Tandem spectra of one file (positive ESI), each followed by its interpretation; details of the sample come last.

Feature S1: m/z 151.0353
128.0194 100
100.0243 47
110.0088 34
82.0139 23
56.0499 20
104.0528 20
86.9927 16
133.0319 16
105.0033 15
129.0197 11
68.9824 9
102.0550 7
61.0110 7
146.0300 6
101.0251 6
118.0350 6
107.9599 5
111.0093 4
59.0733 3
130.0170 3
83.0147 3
Reads as magnesium adduct ion (MgC5H7N2O2+). This scan alone may not settle the call. (p = 0.77). RT = 18 s

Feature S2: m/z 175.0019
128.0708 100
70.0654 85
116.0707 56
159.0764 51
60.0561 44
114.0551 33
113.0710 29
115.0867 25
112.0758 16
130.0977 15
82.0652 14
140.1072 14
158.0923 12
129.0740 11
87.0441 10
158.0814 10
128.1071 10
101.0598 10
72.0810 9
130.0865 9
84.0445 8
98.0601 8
No confident match or formula. RT = 18 s

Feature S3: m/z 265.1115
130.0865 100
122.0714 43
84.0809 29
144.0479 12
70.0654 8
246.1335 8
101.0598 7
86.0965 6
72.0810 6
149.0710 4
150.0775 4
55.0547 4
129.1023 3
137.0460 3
Ion formula C12H17N4OS+; adduct and structure open. Much of the strong signal is not assigned to this ion. RT = 19 s

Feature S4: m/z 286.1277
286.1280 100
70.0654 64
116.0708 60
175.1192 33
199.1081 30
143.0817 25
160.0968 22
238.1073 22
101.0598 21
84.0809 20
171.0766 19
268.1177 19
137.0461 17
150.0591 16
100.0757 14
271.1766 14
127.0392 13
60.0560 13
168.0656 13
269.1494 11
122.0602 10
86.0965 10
Mass differences fit H2O to 268.1177. Fragments with one fitting formula: 168.0656 C8H10NO3+, 160.0968 C7H14NO3+, 143.0817 C6H11N2O2+, 137.0461 C5H5N4O+, 127.0392 C6H7O3+, 122.0602 C7H8NO+, 116.0708 C5H10NO2+, 101.0598 C5H9O2+, 100.0757 C5H10NO+, 86.0965 C5H12N+, 84.0809 C5H10N+, 70.0654 C4H8N+. Commonly read as 86.0965 (leucine or isoleucine immonium), 84.0809 (lysine or pipecolate immonium), 70.0654 (proline immonium), though other structures fit. RT = 20 s

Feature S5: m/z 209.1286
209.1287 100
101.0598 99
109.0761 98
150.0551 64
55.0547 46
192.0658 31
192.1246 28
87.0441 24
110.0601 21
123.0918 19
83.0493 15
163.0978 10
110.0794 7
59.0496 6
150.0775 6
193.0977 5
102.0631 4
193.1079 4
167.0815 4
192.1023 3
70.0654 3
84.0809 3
Tentative composition C11H17N2O2+. (p = 0.84). RT = 22 s.
Annotated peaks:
209.1287 = C11H17N2O2+ (precursor)
193.0977 = C10H13N2O2+ loss of CH4
150.0551 = C8H8NO2+ loss of C3H9N
123.0918 = C7H11N2+ loss of C4H6O2
110.0601 = C6H8NO+ loss of C5H9NO
109.0761 = C6H9N2+
101.0598 = C5H9O2+
87.0441 = C4H7O2+
83.0493 = C5H7O+
59.0496 = C3H7O+
55.0547 = C4H7+

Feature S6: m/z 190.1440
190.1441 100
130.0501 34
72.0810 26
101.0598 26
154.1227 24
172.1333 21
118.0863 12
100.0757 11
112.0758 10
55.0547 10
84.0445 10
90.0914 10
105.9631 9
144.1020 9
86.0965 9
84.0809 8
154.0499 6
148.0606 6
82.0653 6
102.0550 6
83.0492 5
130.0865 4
Ion C9H20NO3+, likely [M+H]+ of C9H19NO3; structure open. (p = 0.97). RT = 22 s.
Annotated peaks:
190.1441 = C9H20NO3+ (precursor)
172.1333 = C9H18NO2+ loss of H2O
154.1227 = C9H16NO+ loss of 2 H2O
144.1020 = C7H14NO2+ loss of C2H6O
130.0865 = C6H12NO2+ loss of C3H8O
118.0863 = C5H12NO2+ loss of C4H8O
112.0758 = C6H10NO+ loss of C3H10O2
102.0550 = C4H8NO2+ loss of C5H12O
101.0598 = C5H9O2+ loss of C4H11NO
100.0757 = C5H10NO+ loss of C4H10O2
90.0914 = C4H12NO+
86.0965 = C5H12N+
84.0809 = C5H10N+
84.0445 = C4H6NO+
83.0492 = C5H7O+
82.0653 = C5H8N+
72.0810 = C4H10N+
55.0547 = C4H7+
Candidates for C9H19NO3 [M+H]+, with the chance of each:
CC(O)C(C)NCCCCC(=O)O (in silico) 8%
5-(4-hydroxybutylamino)pentanoic acid, O=C(O)CCCCNCCCCO 7%
something else 85%

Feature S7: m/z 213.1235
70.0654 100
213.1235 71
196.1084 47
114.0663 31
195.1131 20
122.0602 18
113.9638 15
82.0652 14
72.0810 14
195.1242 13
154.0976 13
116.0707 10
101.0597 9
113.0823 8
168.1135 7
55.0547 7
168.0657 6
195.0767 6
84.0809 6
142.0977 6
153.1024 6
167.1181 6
Ion C10H17N2O3+, likely [M+H]+ of C10H16N2O3; structure open. (p = 0.71). RT = 23 s.
Annotated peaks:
213.1235 = C10H17N2O3+ (precursor)
195.1131 = C10H15N2O2+ loss of H2O
168.0657 = C8H10NO3+ loss of C2H7N
167.1181 = C9H15N2O+ loss of CH2O2
153.1024 = C8H13N2O+ loss of C2H4O2
122.0602 = C7H8NO+ loss of C3H9NO2
101.0597 = C5H9O2+
84.0809 = C5H10N+
82.0652 = C5H8N+
72.0810 = C4H10N+
70.0654 = C4H8N+
55.0547 = C4H7+

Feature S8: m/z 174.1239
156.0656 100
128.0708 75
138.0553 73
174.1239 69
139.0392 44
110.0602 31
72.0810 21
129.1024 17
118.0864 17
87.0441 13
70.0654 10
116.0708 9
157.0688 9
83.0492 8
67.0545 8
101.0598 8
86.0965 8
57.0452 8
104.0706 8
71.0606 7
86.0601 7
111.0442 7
Ion C7H16N3O2+, likely [M+H]+ of C7H15N3O2; structure open. RT = 23 s

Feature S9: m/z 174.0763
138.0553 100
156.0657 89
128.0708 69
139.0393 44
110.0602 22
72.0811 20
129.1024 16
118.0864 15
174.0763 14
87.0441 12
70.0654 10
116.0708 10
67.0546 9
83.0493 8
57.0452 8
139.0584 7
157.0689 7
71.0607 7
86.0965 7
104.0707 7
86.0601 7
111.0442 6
Ion C7H12NO4+, likely [M+H]+ of C7H11NO4; structure open. (p = 0.84). RT = 24 s.
Annotated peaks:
174.0763 = C7H12NO4+ (precursor)
156.0657 = C7H10NO3+ loss of H2O
139.0393 = C7H7O3+ loss of H2O + NH3
138.0553 = C7H8NO2+ loss of 2 H2O
128.0708 = C6H10NO2+ loss of CH2O2
118.0864 = C5H12NO2+ loss of C2O2
116.0708 = C5H10NO2+ loss of C2H2O2
111.0442 = C6H7O2+ loss of CH5NO2
110.0602 = C6H8NO+ loss of CH2O2 + H2O
104.0707 = C4H10NO2+ loss of C3H2O2
87.0441 = C4H7O2+ loss of C3H5NO2
86.0965 = C5H12N+ loss of C2O4
86.0601 = C4H8NO+ loss of C3H4O3
83.0493 = C5H7O+ loss of C2H5NO3
72.0811 = C4H10N+
70.0654 = C4H8N+
67.0546 = C5H7+
Candidates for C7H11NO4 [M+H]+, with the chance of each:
2-Aminovalienone, NC1C(=O)C=C(CO)C(O)C1O 4%
3-amino-4,5-dihydroxycyclohexene-1-carboxylic acid, NC1C=C(C(=O)O)CC(O)C1O 4%
4-amino-5,6-dioxoheptanoic acid, CC(=O)C(=O)C(N)CCC(=O)O 4%
something else 88%

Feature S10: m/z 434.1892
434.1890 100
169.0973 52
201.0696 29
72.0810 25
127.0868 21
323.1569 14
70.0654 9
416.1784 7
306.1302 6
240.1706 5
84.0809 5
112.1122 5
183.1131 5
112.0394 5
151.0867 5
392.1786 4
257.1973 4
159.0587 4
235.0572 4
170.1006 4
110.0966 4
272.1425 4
Ion C17H32N5O4S2+, likely [M+H]+ of C17H31N5O4S2; structure open. (p = 0.87). RT = 25 s.
Annotated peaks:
434.1890 = C17H32N5O4S2+ (precursor)
416.1784 = C17H30N5O3S2+ loss of H2O
392.1786 = C15H30N5O3S2+ loss of C2H2O
323.1569 = C12H27N4O2S2+
306.1302 = C12H24N3O2S2+
272.1425 = C12H22N3O2S+
257.1973 = C12H25N4O2+
240.1706 = C12H22N3O2+
183.1131 = C9H15N2O2+
169.0973 = C8H13N2O2+
159.0587 = C6H11N2OS+
151.0867 = C8H11N2O+
127.0868 = C6H11N2O+
112.1122 = C7H14N+
112.0394 = C5H6NO2+
110.0966 = C7H12N+
84.0809 = C5H10N+
72.0810 = C4H10N+
70.0654 = C4H8N+

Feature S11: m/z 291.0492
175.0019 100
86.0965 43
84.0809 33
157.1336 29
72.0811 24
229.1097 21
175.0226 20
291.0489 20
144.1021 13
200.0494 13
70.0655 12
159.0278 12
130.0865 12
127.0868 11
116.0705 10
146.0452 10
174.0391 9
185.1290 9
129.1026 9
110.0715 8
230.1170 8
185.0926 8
[M+K]+ of C10H12N4O4; best candidate, uncertain: Deoxyinosine, O=c1[nH]cnc2c1ncn2C1CC(O)C(CO)O1. (p = 0.53). RT = 25 s.
Annotated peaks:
291.0489 = C10H12KN4O4+ (precursor)
146.0452 = C5H8NO4+
127.0868 = C6H11N2O+
116.0705 = C5H10NO2+
110.0715 = C5H8N3+
84.0809 = C5H10N+
72.0811 = C4H10N+
70.0655 = C4H8N+
Candidates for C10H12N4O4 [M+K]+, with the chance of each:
Deoxyinosine, O=c1[nH]cnc2c1ncn2C1CC(O)C(CO)O1 53%
something else 47%

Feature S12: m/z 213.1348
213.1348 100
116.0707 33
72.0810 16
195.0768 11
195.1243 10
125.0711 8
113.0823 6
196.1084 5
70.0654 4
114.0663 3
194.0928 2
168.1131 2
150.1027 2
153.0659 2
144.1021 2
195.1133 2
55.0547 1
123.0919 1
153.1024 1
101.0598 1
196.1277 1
Ion C9H17N4O2+, likely [M+H]+ of C9H16N4O2; structure open. (p = 0.85). RT = 26 s.
Annotated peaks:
213.1348 = C9H17N4O2+ (precursor)
196.1084 = C9H14N3O2+ loss of NH3
195.1243 = C9H15N4O+ loss of H2O
168.1131 = C8H14N3O+ loss of CH3NO
153.0659 = C7H9N2O2+ loss of C2H8N2
150.1027 = C8H12N3+ loss of CH5NO2
144.1021 = C7H14NO2+ loss of C2H3N3
125.0711 = C6H9N2O+ loss of C3H8N2O
116.0707 = C5H10NO2+ loss of C4H7N3
114.0663 = C4H8N3O+ loss of C5H9NO
113.0823 = C4H9N4+
72.0810 = C4H10N+
70.0654 = C4H8N+

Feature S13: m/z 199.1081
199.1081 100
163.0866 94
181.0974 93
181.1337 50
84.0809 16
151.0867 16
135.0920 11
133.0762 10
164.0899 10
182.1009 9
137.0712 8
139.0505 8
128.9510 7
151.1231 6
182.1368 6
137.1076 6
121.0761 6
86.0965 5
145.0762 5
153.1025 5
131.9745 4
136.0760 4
Ion C9H15N2O3+, likely [M+H]+ of C9H14N2O3; structure open. (p = 0.85). RT = 26 s.
Annotated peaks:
199.1081 = C9H15N2O3+ (precursor)
181.0974 = C9H13N2O2+ loss of H2O
163.0866 = C9H11N2O+ loss of 2 H2O
153.1025 = C8H13N2O+ loss of CH2O2
151.0867 = C8H11N2O+ loss of CH4O2
145.0762 = C9H9N2+ loss of 3 H2O
139.0505 = C6H7N2O2+ loss of C3H8O
137.1076 = C8H13N2+ loss of CH2O3
137.0712 = C7H9N2O+ loss of C2H6O2
135.0920 = C8H11N2+ loss of CH2O2 + H2O
133.0762 = C8H9N2+ loss of CH6O3
121.0761 = C7H9N2+ loss of C2H6O3
86.0965 = C5H12N+
84.0809 = C5H10N+
Candidates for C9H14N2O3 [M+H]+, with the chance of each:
2-Methyl-3-(2',3',4'-trihydroxybutyl)pyrazine, Cc1nccnc1CC(O)C(O)CO 33%
4-(6-methylpyrazin-2-yl)butane-1,2,3-triol, Cc1cncc(CC(O)C(O)CO)n1 4%
something else 63%

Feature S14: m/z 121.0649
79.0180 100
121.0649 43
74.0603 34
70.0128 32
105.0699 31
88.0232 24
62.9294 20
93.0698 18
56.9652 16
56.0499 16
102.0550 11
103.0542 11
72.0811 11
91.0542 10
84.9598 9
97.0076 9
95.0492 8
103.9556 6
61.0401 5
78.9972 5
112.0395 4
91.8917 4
Ion formula C8H9O+; adduct and structure open. RT = 27 s

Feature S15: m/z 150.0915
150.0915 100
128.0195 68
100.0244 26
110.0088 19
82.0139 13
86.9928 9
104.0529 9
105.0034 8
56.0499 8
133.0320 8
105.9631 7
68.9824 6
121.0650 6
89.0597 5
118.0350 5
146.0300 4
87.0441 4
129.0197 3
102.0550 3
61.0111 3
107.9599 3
Tentative composition C9H12NO+. Another ion of the same compound would help confirm this. Much of the strong signal is not assigned to this ion. RT = 28 s

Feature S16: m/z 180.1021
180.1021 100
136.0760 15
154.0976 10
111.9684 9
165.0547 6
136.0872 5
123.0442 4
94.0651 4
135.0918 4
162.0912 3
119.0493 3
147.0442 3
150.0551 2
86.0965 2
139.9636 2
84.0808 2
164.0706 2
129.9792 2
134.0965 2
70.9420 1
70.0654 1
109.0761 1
Ion formula C10H14NO2+; adduct and structure open. RT = 29 s

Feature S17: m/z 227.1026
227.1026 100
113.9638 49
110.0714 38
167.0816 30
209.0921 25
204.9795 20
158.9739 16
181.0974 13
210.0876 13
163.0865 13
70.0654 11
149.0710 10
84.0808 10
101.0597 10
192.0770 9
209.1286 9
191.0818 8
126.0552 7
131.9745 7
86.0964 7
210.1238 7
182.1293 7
Ion C10H15N2O4+, likely [M+H]+ of C10H14N2O4; structure open. RT = 29 s

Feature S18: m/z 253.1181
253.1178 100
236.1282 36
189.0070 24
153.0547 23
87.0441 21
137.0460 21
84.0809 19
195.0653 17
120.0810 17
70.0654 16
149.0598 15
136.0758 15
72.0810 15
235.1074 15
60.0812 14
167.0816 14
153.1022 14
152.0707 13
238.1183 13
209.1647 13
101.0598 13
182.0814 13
Tentative composition C12H17N2O4+. (p = 0.60). RT = 29 s.
Annotated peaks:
253.1178 = C12H17N2O4+ (precursor)
235.1074 = C12H15N2O3+ loss of H2O
195.0653 = C10H11O4+ loss of C2H6N2
182.0814 = C9H12NO3+ loss of C3H5NO
167.0816 = C8H11N2O2+ loss of C4H6O2
153.1022 = C8H13N2O+
153.0547 = C8H9O3+
152.0707 = C8H10NO2+
149.0598 = C9H9O2+
136.0758 = C8H10NO+
120.0810 = C8H10N+
101.0598 = C5H9O2+
87.0441 = C4H7O2+
84.0809 = C5H10N+
72.0810 = C4H10N+
70.0654 = C4H8N+
60.0812 = C3H10N+

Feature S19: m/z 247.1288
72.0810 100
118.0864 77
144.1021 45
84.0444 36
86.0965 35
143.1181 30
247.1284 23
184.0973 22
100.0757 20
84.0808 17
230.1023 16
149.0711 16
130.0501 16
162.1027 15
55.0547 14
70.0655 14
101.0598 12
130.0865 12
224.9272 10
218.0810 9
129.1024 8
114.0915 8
Ion C10H19N2O5+, likely [M+H]+ of C10H18N2O5; structure open. Likely class: Carboxylic acids and derivatives. This scan alone may not settle the call. (p = 0.92). RT = 30 s.
Annotated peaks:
247.1284 = C10H19N2O5+ (precursor)
230.1023 = C10H16NO5+ loss of NH3
184.0973 = C9H14NO3+ loss of CH5NO2
149.0711 = C8H9N2O+ loss of C2H10O4
144.1021 = C7H14NO2+
143.1181 = C7H15N2O+
130.0865 = C6H12NO2+
130.0501 = C5H8NO3+
129.1024 = C6H13N2O+
118.0864 = C5H12NO2+
114.0915 = C6H12NO+
101.0598 = C5H9O2+
100.0757 = C5H10NO+
86.0965 = C5H12N+
84.0808 = C5H10N+
84.0444 = C4H6NO+
72.0810 = C4H10N+
70.0655 = C4H8N+
55.0547 = C4H7+
Candidates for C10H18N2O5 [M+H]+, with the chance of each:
gamma-glutamylvaline, CC(C)C(NC(=O)CCC(N)C(=O)O)C(=O)O 9%
2-amino-5-[[(1S)-1-carboxybutyl]amino]-5-oxopentanoic acid, CCCC(NC(=O)CCC(N)C(=O)O)C(=O)O 7%
something else 84%

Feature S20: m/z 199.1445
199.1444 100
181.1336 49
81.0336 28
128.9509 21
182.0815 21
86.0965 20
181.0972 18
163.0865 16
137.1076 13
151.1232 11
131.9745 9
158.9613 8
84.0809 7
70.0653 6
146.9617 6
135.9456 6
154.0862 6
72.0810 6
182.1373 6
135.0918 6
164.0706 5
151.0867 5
Tentative composition C10H19N2O2+. Possibly formed in the source. (p = 0.81). RT = 30 s.
Annotated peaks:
199.1444 = C10H19N2O2+ (precursor)
181.1336 = C10H17N2O+ loss of H2O
154.0862 = C8H12NO2+ loss of C2H7N
151.1232 = C9H15N2+ loss of CH4O2
151.0867 = C8H11N2O+ loss of C2H8O
137.1076 = C8H13N2+ loss of C2H6O2
135.0918 = C8H11N2+ loss of C2H8O2
86.0965 = C5H12N+
84.0809 = C5H10N+
81.0336 = C5H5O+
72.0810 = C4H10N+
70.0653 = C4H8N+

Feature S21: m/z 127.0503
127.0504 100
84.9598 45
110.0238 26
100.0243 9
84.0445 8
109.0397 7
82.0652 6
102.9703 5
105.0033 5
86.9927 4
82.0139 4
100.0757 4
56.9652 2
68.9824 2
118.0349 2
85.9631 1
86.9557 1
[M+H]+ of C5H6N2O2, probably Thymine, Cc1cnc(O)nc1O. RT = 31 s

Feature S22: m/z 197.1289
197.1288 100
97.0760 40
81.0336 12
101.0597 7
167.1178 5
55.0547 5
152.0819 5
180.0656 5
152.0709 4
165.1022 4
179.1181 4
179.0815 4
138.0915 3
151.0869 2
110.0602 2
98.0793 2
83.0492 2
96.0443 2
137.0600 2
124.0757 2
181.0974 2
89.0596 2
Tentative composition C10H17N2O2+. (p = 0.59). RT = 32 s.
Annotated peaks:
197.1288 = C10H17N2O2+ (precursor)
181.0974 = C9H13N2O2+ loss of CH4
179.1181 = C10H15N2O+ loss of H2O
167.1178 = C9H15N2O+ loss of CH2O
165.1022 = C9H13N2O+ loss of CH4O
152.0709 = C8H10NO2+ loss of C2H7N
151.0869 = C8H11N2O+ loss of C2H6O
138.0915 = C8H12NO+ loss of C2H5NO
137.0600 = C8H9O2+ loss of C2H8N2
124.0757 = C7H10NO+ loss of C3H7NO
110.0602 = C6H8NO+ loss of C4H9NO
101.0597 = C5H9O2+ loss of C5H8N2
97.0760 = C5H9N2+
96.0443 = C5H6NO+
83.0492 = C5H7O+
81.0336 = C5H5O+
55.0547 = C4H7+

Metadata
Source: Homo sapiens
MS platform: Q Exactive
Study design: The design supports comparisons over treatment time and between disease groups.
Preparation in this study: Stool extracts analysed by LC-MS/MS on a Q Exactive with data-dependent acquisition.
Time: week 6
Material: feces
Clinical group: inflammatory bowel disease
Study: Untargeted Metabolomics Samples UCSD
Tags: untargeted metabolomics, LCMS
